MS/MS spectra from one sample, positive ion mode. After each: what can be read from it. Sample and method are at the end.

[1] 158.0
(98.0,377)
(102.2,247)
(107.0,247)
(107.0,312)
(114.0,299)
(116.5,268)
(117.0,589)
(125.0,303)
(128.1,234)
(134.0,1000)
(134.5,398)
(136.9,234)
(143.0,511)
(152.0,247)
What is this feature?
Likely inorganic or metal-containing ion. This scan alone may not settle the call. Elutes at 1.1 min.

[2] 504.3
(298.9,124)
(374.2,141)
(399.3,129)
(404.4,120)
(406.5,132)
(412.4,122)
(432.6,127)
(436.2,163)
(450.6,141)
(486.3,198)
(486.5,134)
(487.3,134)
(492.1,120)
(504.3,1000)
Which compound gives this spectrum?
Best ion formula, uncertain: C21H38N5O9+. This spectrum alone may not be enough to confirm it. Elutes at 3.1 min.

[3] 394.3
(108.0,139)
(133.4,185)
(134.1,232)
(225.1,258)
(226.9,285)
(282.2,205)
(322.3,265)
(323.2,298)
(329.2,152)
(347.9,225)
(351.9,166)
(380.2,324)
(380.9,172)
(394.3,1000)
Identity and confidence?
Best ion formula, uncertain: C28H44N+. This spectrum alone may not be enough to confirm it. Elutes at 11.9 min.

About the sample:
Study organism: Montastraea annularis
Mass spectrometer: maXis
Method: maXis
Study: M annularis microbial community isolates
MassIVE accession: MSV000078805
